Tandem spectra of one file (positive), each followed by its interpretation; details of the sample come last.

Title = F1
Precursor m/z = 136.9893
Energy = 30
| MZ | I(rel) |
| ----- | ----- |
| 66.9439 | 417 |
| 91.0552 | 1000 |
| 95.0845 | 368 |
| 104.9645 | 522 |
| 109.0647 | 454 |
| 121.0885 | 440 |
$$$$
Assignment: Likely iron adduct ion: FeC2H9O3+. This scan alone may not settle the call. Observed at 7.9 min.

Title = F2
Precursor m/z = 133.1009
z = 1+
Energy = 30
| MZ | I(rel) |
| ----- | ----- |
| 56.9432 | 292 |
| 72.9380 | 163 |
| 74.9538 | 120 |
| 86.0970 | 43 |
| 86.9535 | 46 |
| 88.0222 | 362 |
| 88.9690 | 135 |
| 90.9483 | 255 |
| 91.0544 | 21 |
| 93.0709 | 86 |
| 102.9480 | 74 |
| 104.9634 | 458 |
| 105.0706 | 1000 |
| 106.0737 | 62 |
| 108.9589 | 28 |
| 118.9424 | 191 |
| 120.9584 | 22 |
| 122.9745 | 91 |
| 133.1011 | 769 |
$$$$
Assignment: The ion is C10H13+. Some main peaks are unassigned, so the spectrum may be mixed. Observed at 8.0 min.

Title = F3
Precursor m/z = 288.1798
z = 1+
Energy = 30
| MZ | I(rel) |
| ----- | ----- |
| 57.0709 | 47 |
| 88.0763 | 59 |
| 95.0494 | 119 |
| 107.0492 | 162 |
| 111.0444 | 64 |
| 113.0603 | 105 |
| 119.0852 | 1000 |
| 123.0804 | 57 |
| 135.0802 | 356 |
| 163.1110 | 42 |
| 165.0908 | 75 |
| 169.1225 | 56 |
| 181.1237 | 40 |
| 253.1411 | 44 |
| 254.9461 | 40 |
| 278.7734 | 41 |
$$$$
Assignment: Ion C14H26NO5+, likely [M+NH4]+ of C14H22O5; structure open. Observed at 8.0 min.
Assigned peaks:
57.0709: C4H9+
95.0494: C6H7O+ (C8H19NO4 lost)
107.0492: C7H7O+ (C7H19NO4 lost)
111.0444: C6H7O2+ (C8H19NO3 lost)
113.0603: C6H9O2+ (C8H17NO3 lost)
119.0852: C9H11+ (C5H15NO5 lost)
123.0804: C8H11O+ (C6H15NO4 lost)
135.0802: C9H11O+ (C5H15NO4 lost)
169.1225: C10H17O2+ (C4H9NO3 lost)

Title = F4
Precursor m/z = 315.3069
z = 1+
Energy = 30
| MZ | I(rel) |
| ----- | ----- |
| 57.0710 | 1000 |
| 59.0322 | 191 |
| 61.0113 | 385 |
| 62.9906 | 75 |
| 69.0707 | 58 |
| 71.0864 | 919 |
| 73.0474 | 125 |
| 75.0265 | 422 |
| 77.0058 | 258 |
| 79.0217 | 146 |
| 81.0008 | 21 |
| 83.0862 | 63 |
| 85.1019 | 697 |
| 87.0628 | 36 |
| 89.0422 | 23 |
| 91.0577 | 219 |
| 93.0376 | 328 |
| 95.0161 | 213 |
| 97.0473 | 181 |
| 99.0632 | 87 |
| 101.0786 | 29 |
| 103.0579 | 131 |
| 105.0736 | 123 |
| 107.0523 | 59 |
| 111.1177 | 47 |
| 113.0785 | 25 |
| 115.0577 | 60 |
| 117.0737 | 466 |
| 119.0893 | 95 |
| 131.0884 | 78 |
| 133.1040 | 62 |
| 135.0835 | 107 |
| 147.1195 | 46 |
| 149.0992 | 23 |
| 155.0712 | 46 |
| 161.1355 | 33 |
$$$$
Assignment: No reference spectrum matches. No confident formula. By mass alone: 85.1019 C6H13+, 83.0862 C6H11+, 69.0707 C5H9+. Observed at 8.0 min.

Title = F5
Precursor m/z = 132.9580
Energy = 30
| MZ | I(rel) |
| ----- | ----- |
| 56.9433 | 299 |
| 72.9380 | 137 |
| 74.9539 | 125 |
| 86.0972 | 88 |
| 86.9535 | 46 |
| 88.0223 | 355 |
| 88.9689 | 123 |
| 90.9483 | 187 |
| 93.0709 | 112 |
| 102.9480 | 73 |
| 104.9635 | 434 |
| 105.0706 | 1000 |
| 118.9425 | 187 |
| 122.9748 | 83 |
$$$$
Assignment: Likely inorganic or metal-containing ion. This scan alone may not settle the call. The spectrum may be mixed. Observed at 7.9 min.

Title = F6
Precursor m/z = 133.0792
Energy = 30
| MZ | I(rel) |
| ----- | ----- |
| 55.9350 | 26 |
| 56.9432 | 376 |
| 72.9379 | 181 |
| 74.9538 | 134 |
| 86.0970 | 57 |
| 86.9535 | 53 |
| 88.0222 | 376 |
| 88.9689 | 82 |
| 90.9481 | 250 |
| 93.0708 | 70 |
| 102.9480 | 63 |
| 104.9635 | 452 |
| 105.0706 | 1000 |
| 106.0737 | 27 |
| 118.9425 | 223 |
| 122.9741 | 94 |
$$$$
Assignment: Best ion formula, uncertain: C5H13N2S+. Some main peaks are unassigned, so the spectrum may be mixed. Observed at 7.9 min.

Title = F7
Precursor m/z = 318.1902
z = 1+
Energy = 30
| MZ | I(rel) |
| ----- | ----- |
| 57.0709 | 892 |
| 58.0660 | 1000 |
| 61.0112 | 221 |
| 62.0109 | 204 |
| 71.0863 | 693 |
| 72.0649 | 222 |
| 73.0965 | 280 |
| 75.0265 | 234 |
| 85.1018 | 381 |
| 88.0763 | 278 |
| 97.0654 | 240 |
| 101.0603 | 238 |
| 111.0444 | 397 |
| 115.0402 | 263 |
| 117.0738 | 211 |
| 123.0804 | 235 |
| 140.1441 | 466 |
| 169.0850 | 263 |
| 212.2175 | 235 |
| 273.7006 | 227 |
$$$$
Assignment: Best ion formula, uncertain: C15H28NO6+. This scan alone may not settle the call. Observed at 8.0 min.
Assigned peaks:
57.0709: C4H9+
58.0660: C3H8N+
71.0863: C5H11+
85.1018: C6H13+
88.0763: C4H10NO+
97.0654: C6H9O+
101.0603: C5H9O2+
111.0444: C6H7O2+
115.0402: C5H7O3+
123.0804: C8H11O+ (C7H17NO5 lost)
140.1441: C9H18N+ (C6H10O6 lost)

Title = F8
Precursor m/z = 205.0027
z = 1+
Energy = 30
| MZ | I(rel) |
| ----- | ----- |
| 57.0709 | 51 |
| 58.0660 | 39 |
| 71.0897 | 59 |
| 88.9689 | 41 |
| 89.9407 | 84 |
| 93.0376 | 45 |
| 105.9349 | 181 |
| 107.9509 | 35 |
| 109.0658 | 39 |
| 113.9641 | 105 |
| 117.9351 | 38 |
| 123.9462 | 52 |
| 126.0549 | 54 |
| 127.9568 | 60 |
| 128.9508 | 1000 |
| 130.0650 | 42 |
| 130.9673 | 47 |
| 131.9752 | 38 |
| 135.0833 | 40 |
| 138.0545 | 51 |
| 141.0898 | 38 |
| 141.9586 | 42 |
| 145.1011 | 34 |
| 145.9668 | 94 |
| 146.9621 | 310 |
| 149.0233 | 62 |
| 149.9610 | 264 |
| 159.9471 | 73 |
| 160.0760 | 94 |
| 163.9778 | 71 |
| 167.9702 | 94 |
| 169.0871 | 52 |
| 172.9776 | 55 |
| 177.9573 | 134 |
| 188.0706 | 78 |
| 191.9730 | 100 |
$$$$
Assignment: Likely inorganic or metal-containing ion. Observed at 7.9 min.

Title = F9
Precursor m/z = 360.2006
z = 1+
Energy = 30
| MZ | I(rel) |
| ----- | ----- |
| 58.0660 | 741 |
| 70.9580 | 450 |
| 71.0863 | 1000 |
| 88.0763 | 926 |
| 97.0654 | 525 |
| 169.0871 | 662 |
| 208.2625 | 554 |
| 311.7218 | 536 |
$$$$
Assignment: Best ion formula, uncertain: C17H30NO7+. Observed at 8.0 min.
Candidates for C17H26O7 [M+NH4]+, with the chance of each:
CCC(C)(C)C(=O)OCC1OC(=O)OC2C1CC1OC(C)(C)OC12, p=13%
none of these, p=87%
Assigned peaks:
58.0660: C3H8N+
71.0863: C5H11+
88.0763: C4H10NO+
97.0654: C6H9O+
169.0871: C9H13O3+ (C8H17NO4 lost)

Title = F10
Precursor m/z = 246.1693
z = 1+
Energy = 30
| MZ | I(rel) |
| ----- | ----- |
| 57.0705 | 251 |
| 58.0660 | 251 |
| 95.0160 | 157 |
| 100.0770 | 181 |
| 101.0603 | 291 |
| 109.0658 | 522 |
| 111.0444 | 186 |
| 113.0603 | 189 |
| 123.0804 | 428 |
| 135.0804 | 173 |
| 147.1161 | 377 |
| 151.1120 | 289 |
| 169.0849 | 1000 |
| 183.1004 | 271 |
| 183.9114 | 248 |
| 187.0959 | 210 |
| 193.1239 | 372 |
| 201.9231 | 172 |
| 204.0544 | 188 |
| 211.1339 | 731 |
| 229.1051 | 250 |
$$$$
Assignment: The ion is C12H24NO4+. Observed at 8.0 min.
Assigned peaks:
57.0705: C4H9+ (C8H15NO4 lost)
101.0603: C5H9O2+ (C7H15NO2 lost)
109.0658: C7H9O+ (C5H15NO3 lost)
111.0444: C6H7O2+ (C6H17NO2 lost)
113.0603: C6H9O2+ (C6H15NO2 lost)
123.0804: C8H11O+ (C4H13NO3 lost)
135.0804: C9H11O+ (C3H13NO3 lost)
151.1120: C10H15O+ (C2H9NO3 lost)
193.1239: C12H17O2+ (2 H2O + NH3 lost)
211.1339: C12H19O3+ (H2O + NH3 lost)

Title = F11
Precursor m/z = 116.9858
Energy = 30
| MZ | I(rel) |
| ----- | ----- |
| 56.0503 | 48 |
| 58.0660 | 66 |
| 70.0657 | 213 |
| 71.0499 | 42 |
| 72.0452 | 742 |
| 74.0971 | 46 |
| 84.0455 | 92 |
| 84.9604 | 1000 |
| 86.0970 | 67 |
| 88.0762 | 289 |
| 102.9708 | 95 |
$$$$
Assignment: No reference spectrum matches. No confident formula. Precursor loses CH4O to 84.9604. Observed at 7.9 min.

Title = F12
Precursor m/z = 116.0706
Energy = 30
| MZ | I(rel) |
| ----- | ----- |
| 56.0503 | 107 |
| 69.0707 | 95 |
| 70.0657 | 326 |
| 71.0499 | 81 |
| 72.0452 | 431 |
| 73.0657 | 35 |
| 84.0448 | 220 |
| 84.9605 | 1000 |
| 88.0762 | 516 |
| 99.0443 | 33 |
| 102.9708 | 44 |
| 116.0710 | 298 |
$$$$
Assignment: Ion C5H10NO2+, likely [M+H]+ of C5H9NO2; structure open. Observed at 8.0 min.
Assigned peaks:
56.0503: C3H6N+ (C2H4O2 lost)
70.0657: C4H8N+ (CH2O2 lost)
71.0499: C4H7O+ (CH3NO lost)
72.0452: C3H6NO+ (C2H4O lost)
84.0448: C4H6NO+ (CH4O lost)
88.0762: C4H10NO+ (CO lost)
116.0710: C5H10NO2+ (precursor)

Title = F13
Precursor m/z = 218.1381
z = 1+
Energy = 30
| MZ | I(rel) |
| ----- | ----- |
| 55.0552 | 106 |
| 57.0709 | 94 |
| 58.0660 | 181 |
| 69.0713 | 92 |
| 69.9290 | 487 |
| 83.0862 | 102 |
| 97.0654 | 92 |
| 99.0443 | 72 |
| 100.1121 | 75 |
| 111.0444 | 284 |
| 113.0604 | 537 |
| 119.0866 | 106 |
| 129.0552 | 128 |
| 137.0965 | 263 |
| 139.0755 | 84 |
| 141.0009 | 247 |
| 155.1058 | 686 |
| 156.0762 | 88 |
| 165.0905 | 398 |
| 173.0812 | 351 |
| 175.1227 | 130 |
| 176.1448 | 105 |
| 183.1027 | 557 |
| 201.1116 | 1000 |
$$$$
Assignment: Ion C10H20NO4+, likely [M+NH4]+ of C10H16O4; structure open. Observed at 8.0 min.

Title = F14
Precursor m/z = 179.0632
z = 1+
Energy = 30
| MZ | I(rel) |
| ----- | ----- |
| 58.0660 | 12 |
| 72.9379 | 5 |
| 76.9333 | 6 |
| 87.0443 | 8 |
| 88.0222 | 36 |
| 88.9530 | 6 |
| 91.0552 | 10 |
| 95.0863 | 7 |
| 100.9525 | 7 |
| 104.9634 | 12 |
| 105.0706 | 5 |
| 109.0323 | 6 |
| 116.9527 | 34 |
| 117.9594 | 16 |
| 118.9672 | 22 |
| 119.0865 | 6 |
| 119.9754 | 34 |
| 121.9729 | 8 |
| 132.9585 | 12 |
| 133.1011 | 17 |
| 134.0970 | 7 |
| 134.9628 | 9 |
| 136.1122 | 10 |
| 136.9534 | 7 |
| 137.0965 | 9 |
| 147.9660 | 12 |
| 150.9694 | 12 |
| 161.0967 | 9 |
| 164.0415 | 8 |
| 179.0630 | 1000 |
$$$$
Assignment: Likely inorganic or metal-containing ion. This scan alone may not settle the call. Observed at 8.0 min.

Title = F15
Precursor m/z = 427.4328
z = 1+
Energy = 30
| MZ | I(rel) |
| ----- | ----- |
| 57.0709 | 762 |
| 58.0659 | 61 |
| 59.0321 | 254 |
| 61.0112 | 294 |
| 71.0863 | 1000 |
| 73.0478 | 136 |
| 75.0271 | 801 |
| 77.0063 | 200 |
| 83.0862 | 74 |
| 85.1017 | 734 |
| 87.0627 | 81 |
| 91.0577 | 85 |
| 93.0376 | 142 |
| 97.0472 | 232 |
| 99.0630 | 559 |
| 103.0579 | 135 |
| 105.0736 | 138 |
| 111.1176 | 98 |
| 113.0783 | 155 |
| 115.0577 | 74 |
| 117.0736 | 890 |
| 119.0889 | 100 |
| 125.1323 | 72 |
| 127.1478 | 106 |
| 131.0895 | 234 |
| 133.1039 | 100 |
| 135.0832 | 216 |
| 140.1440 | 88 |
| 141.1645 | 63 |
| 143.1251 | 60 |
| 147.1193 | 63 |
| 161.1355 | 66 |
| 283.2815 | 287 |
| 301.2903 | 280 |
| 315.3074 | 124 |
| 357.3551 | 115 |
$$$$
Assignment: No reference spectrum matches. No confident formula. By mass alone: 141.1645 C10H21+, 140.1440 C9H18N+, 125.1323 C9H17+, 111.1176 C8H15+, 85.1017 C6H13+, 83.0862 C6H11+, 71.0863 C5H11+. Observed at 8.0 min.

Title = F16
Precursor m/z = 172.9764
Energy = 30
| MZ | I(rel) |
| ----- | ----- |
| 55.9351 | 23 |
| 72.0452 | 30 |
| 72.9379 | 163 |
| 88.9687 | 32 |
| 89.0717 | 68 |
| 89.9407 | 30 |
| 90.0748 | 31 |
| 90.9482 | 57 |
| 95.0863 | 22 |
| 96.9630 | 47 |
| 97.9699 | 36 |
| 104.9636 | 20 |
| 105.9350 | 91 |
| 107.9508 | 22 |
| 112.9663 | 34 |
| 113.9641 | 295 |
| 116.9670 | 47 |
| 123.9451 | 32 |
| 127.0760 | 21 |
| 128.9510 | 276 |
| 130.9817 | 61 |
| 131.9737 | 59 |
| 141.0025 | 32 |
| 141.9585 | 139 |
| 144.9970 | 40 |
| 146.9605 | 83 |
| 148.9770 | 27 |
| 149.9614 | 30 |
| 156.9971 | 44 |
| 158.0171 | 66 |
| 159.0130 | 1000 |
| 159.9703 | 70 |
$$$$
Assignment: Likely inorganic or metal-containing ion. Observed at 8.0 min.

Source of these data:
Species: Homo sapiens
Instrument: Agilent 6545 QTOF
Genotype: KDM2B knockdown (shKDM2B)
Extract: 80% methanol
Strain: MDA-MB-231
Material: breast cancer cells
Sample: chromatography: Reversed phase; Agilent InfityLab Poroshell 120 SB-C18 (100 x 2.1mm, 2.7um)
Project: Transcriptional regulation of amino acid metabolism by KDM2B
